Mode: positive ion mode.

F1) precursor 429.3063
strong (>30%): 70.0653 [C4H8N+] 72.0811 [C4H10N+] 86.0964 [C5H12N+] 229.1554 [C11H21N2O3+]
medium (5-30%): 84.0811 [C5H10N+] 87.0994 120.0808 [C8H10N+] 136.0764 [C8H10NO+] 171.1498 [C9H19N2O+] 173.1287 [C8H17N2O2+] 199.1447 [C10H19N2O2+] 199.1810 [C11H23N2O+] 231.1714 273.1241 274.1264 282.1418
weak (<5%): 71.0694 72.9722
Assignment: Best ion formula, uncertain: C21H41N4O5+. This spectrum alone may not be enough to confirm it. (p = 0.60). Eluted at 178 s.

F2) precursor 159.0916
strong (>30%): 132.0806 [C9H10N+ (loss of HCN)] 159.0914 [C10H11N2+ precursor]
medium (5-30%): 117.9594 130.0646 [C9H8N+ (loss of CH3N)] 131.0854 135.9702 142.0652 [C10H8N+ (loss of NH3)]
weak (<5%): 57.0338 60.0447 76.9331 88.0756 91.0541 [C7H7+ (loss of C3H4N2)] 117.0565
Assignment: Ion C10H11N2+, likely [M+H]+ of C10H10N2; structure open. (p = 0.85). Eluted at 181 s.

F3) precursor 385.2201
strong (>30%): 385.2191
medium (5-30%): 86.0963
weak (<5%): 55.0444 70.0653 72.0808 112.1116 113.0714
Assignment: Fragments with one fitting formula: 113.0714 C5H9N2O+, 112.1116 C7H14N+, 86.0963 C5H12N+, 72.0808 C4H10N+, 70.0653 C4H8N+. Eluted at 183 s.

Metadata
Organism: Rattus
Mass spectrometer: Q Exactive
Preparation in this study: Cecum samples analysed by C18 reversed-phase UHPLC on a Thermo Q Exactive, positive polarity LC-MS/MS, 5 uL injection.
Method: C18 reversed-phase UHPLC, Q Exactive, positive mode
Material: cecum
Dataset: SEED - Rat Cecum
